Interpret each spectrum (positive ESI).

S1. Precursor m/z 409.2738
[55.055,26] <C4H7+>, [57.071,13] <C4H9+>, [67.055,25] <C5H7+>, [69.071,13] <C5H9+>, [79.055,24] <C6H7+>, [81.071,39] <C6H9+>, [91.055,37] <C7H7+>, [93.070,51] <C7H9+>, [95.050,46] <C6H7O+>, [95.086,42] <C7H11+>,
[105.070,100] <C8H9+>, [107.086,25] <C8H11+>, [109.102,14] <C8H13+>, [117.070,15] <C9H9+>, [119.086,66] <C9H11+>, [121.065,16] <C8H9O+>, [121.101,21] <C9H13+>, [123.081,16] <C8H11O+>, [131.086,21] <C10H11+>, [133.101,20] <C10H13+>,
[135.081,15] <C9H11O+>, [142.078,15] <C11H10+•>, [143.086,14] <C11H11+>, [145.101,37] <C11H13+>, [147.081,17] <C10H11O+>, [147.117,39] <C11H15+>, [151.076,19] <C9H11O2+>, [155.086,11] <C12H11+>, [157.101,21] <C12H13+>, [159.117,18] <C12H15+>,
[165.091,35] <C10H13O2+>, [175.112,24] <C12H15O+>, [203.143,14] <C14H19O+>, [221.154,64] <C14H21O2+>, [234.161,16] <C15H22O2+•>, [409.273,38] <C27H37O3+ (precursor)>
Interpretation: Ion C27H37O3+, likely [M+H]+ of C27H36O3; structure open. Confidence 0.80. Energy setting: 27.5.
Chance of each structure for C27H36O3 [M+H]+: Apo-10'-violaxanthal, CC(C=CC=O)=CC=CC=C(C)C=CC=C(C)C=CC12OC1(C)CC(O)CC2(C)C (0.23); CC(C=CC=O)=CC=CC=C(C)C=CC=C(C)C1C=C2C(C)(C)CC(O)CC2(C)O1 (in silico) (0.05); CC(=O)CCCC(C)(C)C(=O)C=CC(C)=CC=CC(C)=CC=CC=C(C)C=CC=O (0.03); something else (0.69)

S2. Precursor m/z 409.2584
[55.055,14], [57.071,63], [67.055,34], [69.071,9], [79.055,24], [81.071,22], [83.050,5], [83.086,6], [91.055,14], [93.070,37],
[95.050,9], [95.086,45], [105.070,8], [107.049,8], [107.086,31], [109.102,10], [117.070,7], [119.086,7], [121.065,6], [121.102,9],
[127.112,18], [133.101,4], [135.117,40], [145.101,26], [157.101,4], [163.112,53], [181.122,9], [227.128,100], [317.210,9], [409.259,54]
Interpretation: Fragments with one fitting formula: 163.112 C11H15O+, 145.101 C11H13+, 135.117 C10H15+, 127.112 C8H15O+, 121.102 C9H13+, 121.065 C8H9O+, 119.086 C9H11+, 117.070 C9H9+, 109.102 C8H13+, 107.086 C8H11+, 107.049 C7H7O+, 105.070 C8H9+, 95.086 C7H11+, 95.050 C6H7O+, 93.070 C7H9+, 91.055 C7H7+. Energy setting: 27.5.

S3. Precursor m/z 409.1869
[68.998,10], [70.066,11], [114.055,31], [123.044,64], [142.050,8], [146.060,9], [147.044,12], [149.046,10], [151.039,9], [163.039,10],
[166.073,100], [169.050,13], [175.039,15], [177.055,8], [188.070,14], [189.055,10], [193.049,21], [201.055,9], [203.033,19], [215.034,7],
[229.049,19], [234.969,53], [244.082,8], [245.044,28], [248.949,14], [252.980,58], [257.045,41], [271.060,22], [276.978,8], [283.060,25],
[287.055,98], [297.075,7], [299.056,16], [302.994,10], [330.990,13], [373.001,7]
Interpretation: Fragments with one fitting formula: 169.050 C8H9O4+, 166.073 C6H8N5O+, 151.039 C8H7O3+, 149.046 C6H5N4O+, 146.060 C9H8NO+, 142.050 C6H8NO3+, 123.044 C7H7O2+, 114.055 C5H8NO2+. Energy setting: 27.5.

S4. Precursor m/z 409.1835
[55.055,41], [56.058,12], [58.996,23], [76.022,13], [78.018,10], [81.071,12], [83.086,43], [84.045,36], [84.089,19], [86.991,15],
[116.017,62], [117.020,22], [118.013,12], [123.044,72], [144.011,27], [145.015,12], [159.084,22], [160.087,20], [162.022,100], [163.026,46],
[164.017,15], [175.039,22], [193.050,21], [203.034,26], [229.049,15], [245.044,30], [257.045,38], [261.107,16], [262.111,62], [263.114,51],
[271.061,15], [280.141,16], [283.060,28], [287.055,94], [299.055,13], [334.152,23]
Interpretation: Mass differences fit C2H5NO2 to 334.152, C5H7NO3 to 280.141. Fragments with one fitting formula: 160.087 C9H10N3+, 123.044 C7H7O2+. Energy setting: 27.5.

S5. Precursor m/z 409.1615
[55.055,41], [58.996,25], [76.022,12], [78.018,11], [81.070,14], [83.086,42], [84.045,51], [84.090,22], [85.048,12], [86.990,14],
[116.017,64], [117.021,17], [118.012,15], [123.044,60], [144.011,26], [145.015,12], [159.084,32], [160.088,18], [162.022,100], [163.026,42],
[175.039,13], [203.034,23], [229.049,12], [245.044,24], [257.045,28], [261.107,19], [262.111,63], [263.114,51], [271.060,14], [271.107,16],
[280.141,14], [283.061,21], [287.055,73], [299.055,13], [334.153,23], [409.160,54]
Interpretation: Fragments with one fitting formula: 160.088 C9H10N3+, 123.044 C7H7O2+, 81.070 C6H9+. Energy setting: 27.5.

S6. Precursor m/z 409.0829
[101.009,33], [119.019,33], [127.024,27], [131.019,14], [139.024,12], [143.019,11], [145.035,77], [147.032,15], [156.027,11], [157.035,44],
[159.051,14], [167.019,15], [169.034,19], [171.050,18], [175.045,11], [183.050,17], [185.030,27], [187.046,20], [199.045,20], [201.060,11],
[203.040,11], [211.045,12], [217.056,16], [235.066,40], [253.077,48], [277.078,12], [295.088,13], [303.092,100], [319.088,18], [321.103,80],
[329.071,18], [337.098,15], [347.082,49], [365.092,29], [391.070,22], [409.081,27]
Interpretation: Formula candidates: C19H18N2NaO5S+, score 0.36. Energy setting: 27.5.

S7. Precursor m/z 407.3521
[55.055,6] <C4H7+>, [57.071,9] <C4H9+>, [67.055,29] <C5H7+>, [69.071,11] <C5H9+>, [71.086,7] <C5H11+>, [81.071,18] <C6H9+>, [83.086,6] <C6H11+>, [91.055,5] <C7H7+>, [93.070,11] <C7H9+>, [95.050,11] <C6H7O+>,
[95.086,23] <C7H11+>, [97.102,5] <C7H13+>, [99.045,8] <C5H7O2+>, [105.070,7] <C8H9+>, [107.086,13] <C8H11+>, [109.102,12] <C8H13+>, [119.086,10] <C9H11+>, [121.101,10] <C9H13+>, [123.044,13] <C7H7O2+>, [123.117,8] <C9H15+>,
[125.060,6] <C7H9O2+>, [133.101,8] <C10H13+>, [135.117,8] <C10H15+>, [137.132,5] <C10H17+>, [141.055,100] <C7H9O3+>, [145.101,4] <C11H13+>, [147.117,7] <C11H15+>, [149.133,6] <C11H17+>, [159.117,5] <C12H15+>, [161.132,4] <C12H17+>,
[203.180,6] <C15H23+>, [389.342,8] <C26H45O2+ loss of H2O>, [407.355,45] <C26H47O3+ (precursor)>
Interpretation: Ion C26H47O3+, likely [M+H]+ of C26H46O3; structure open. Confidence 0.82. Energy setting: 27.5.
Chance of each structure for C26H46O3 [M+H]+: 2-heptadecyl-4-hydroxy-2,3,4,6,7,8-hexahydrochromen-5-one, CCCCCCCCCCCCCCCCCC1CC(O)C2=C(CCCC2=O)O1 (0.11); CC(C)CCCC(C)CCCC(C)CCCC1(C)CCC2=C(CCC(O)C2=O)O1 (in silico) (0.07); 3-henicos-1-enyloxane-2,6-dione, CCCCCCCCCCCCCCCCCCCC=CC1CCC(=O)OC1=O (0.03); something else (0.79)

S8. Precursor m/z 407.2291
[70.066,14] <C4H8N+>, [83.061,8] <C4H7N2+>, [84.045,12] <C4H6NO+>, [86.097,100] <C5H12N+>, [120.081,19] <C8H10N+>, [131.118,23] <C6H15N2O+>, [166.086,7] <C9H12NO2+>, [208.096,5] <C11H14NO3+>, [225.123,9] <C11H17N2O3+>, [242.150,23] <C11H20N3O3+>,
[276.134,7] <C14H18N3O3+>, [277.118,4] <C14H17N2O4+>
Interpretation: [M+H]+ of C20H30N4O5; a weak lead is Leu-Gln-Phe, CC(C)CC(N)C(=O)NC(CCC(N)=O)C(=O)NC(Cc1ccccc1)C(=O)O or something close to it. Class: Polypeptides. Confidence 0.52. Energy setting: 27.5.
Chance of each structure for C20H30N4O5 [M+H]+: Ile-Gln-Phe, CCC(C)C(N)C(=O)NC(CCC(N)=O)C(=O)NC(Cc1ccccc1)C(=O)O (0.30); Leu-Gln-Phe, CC(C)CC(N)C(=O)NC(CCC(N)=O)C(=O)NC(Cc1ccccc1)C(=O)O (0.11); something else (0.59)

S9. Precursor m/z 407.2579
[55.055,6] <C4H7+>, [67.055,17] <C5H7+>, [79.055,13] <C6H7+>, [81.071,15] <C6H9+>, [91.055,22] <C7H7+>, [93.070,17] <C7H9+>, [95.050,20] <C6H7O+>, [95.086,12] <C7H11+>, [105.070,26] <C8H9+>, [107.086,11] <C8H11+>,
[109.065,6] <C7H9O+>, [109.101,6] <C8H13+>, [117.070,5] <C9H9+>, [119.086,16] <C9H11+>, [121.065,6] <C8H9O+>, [121.101,6] <C9H13+>, [123.081,7] <C8H11O+>, [131.086,12] <C10H11+>, [133.101,16] <C10H13+>, [135.080,6] <C9H11O+>,
[142.078,6] <C11H10+•>, [143.086,14] <C11H11+>, [145.101,17] <C11H13+>, [147.081,7] <C10H11O+>, [149.096,6] <C10H13O+>, [151.076,8] <C9H11O2+>, [155.086,6] <C12H11+>, [156.093,5] <C12H12+•>, [157.101,15] <C12H13+>, [159.117,10] <C12H15+>,
[161.096,7] <C11H13O+>, [165.091,6] <C10H13O2+>, [169.101,7] <C13H13+>, [171.117,9] <C13H15+>, [199.111,7] <C14H15O+>, [407.258,100] <C27H35O3+ (precursor)>
Interpretation: Best ion formula, uncertain: C27H35O3+. Confidence 0.84. Energy setting: 27.5.

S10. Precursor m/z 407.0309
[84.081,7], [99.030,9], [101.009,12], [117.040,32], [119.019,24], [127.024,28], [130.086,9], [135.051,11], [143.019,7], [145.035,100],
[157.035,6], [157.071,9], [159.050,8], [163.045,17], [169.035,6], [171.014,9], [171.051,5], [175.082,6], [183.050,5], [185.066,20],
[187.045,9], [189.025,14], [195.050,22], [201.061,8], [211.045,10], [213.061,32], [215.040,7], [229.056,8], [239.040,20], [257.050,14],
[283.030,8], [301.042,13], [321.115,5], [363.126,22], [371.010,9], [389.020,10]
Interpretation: Mass differences fit H2O to 389.020. Fragments with one fitting formula: 130.086 C6H12NO2+. Energy setting: 27.5.

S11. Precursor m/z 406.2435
[58.996,10], [70.066,65], [76.022,27], [79.055,10] <C6H7+>, [81.071,33] <C6H9+>, [84.045,37], [84.081,13], [85.029,9] <C4H5O2+>, [86.097,18], [93.070,9] <C7H9+>,
[95.086,9] <C7H11+>, [97.065,26] <C6H9O+>, [98.097,13], [105.070,16] <C8H9+>, [107.086,14] <C8H11+>, [116.017,24], [119.085,10] <C9H11+>, [120.081,16], [121.101,15] <C9H13+>, [130.050,10],
[131.086,33] <C10H11+>, [133.101,19] <C10H13+>, [151.112,28] <C10H15O+>, [156.084,21], [156.102,9] <C8H14NO2+>, [161.133,15] <C12H17+>, [162.022,20], [162.077,9] <C6H12NO4+>, [163.148,14] <C12H19+>, [173.133,52] <C13H17+>,
[174.095,15], [191.143,56] <C13H19O+>, [209.154,26] <C13H21O2+>, [227.164,15] <C13H23O3+>, [245.044,13], [259.110,100]
Interpretation: Ion formula C19H36NO8+; adduct and structure open. Class: Prenol lipids. Confidence 1.00. Energy setting: 27.5.

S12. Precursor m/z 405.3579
[57.071,100] <C4H9+>, [59.050,48] <C3H7O+>, [71.086,67] <C5H11+>, [85.102,51] <C6H13+>, [99.117,8] <C7H15+>, [117.091,13] <C6H13O2+>, [405.352,5]
Interpretation: Best ion formula, uncertain: C23H49O5+. Confidence 0.81. Energy setting: 27.5.

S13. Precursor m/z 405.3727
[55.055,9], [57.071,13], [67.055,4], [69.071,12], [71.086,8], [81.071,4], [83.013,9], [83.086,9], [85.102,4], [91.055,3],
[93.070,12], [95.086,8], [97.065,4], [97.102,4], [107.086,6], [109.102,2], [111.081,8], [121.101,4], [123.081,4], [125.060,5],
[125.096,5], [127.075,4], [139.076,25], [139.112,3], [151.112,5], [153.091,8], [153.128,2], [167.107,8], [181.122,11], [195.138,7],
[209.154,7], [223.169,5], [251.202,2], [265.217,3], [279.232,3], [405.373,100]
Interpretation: Fragments with one fitting formula: 153.128 C10H17O+, 153.091 C9H13O2+, 151.112 C10H15O+, 139.112 C9H15O+, 139.076 C8H11O2+, 127.075 C7H11O2+, 125.096 C8H13O+, 125.060 C7H9O2+, 123.081 C8H11O+, 121.101 C9H13+, 111.081 C7H11O+, 109.102 C8H13+, 107.086 C8H11+, 97.065 C6H9O+, 95.086 C7H11+, 93.070 C7H9+, 91.055 C7H7+. Energy setting: 27.5.

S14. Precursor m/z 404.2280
[70.066,100], [79.055,5] <C6H7+>, [81.034,4] <C5H5O+>, [85.029,10] <C4H5O2+>, [91.055,6] <C7H7+>, [93.070,6] <C7H9+>, [105.070,9] <C8H9+>, [107.086,7] <C8H11+>, [110.061,7], [119.086,12] <C9H11+>,
[121.101,8] <C9H13+>, [123.044,32] <C7H7O2+>, [123.117,5] <C9H15+>, [126.092,7], [131.086,6] <C10H11+>, [135.081,13] <C9H11O+>, [138.091,23], [143.086,4] <C11H11+>, [147.044,9] <C9H7O2+>, [147.081,10] <C10H11O+>,
[147.117,8] <C11H15+>, [149.096,8] <C10H13O+>, [151.039,5] <C8H7O3+>, [156.102,96] <C8H14NO2+>, [161.132,5] <C12H17+>, [171.117,20] <C13H15+>, [177.055,51] <C10H9O3+>, [189.128,16] <C13H17O+>, [198.112,4] <C10H16NO3+>, [207.065,6] <C11H11O4+>,
[207.138,55] <C13H19O2+>, [221.081,20] <C12H13O4+>, [234.112,9], [329.102,8], [386.160,56]
Interpretation: Best ion formula, uncertain: C19H34NO8+. Confidence 0.78. Energy setting: 27.5.

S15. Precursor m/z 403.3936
[55.055,15] <C4H7+>, [57.071,36] <C4H9+>, [67.055,9] <C5H7+>, [69.071,24] <C5H9+>, [71.086,28] <C5H11+>, [81.070,12] <C6H9+>, [83.086,17] <C6H11+>, [85.102,13] <C6H13+>, [89.060,60], [93.070,6] <C7H9+>,
[95.086,18] <C7H11+>, [97.102,11] <C7H13+>, [107.086,11] <C8H11+>, [109.102,17] <C8H13+>, [111.117,5] <C8H15+>, [119.086,7] <C9H11+>, [121.101,17] <C9H13+>, [123.081,4] <C8H11O+>, [123.117,11] <C9H15+>, [125.096,8] <C8H13O+>,
[129.019,4], [133.086,9], [133.101,8] <C10H13+>, [135.117,16] <C10H15+>, [137.096,63] <C9H13O+>, [137.133,5] <C10H17+>, [149.133,15] <C11H17+>, [151.097,17], [151.112,5] <C10H15O+>, [163.148,4] <C12H19+>,
[165.127,5] <C11H17O+>, [179.143,8] <C12H19O+>, [193.159,9] <C13H21O+>, [207.174,6] <C14H23O+>, [385.383,10] <C28H49+ loss of H2O>, [403.394,100] <C28H51O+ (precursor)>
Interpretation: Best ion formula, uncertain: C28H51O+. Confidence 0.53. Energy setting: 27.5.

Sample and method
Source given for the study: Tamarindus indica
Acquired on: Q Exactive
Data set: Reference metabolome of Tamarindus indica, several tissues, redundant spectra removed
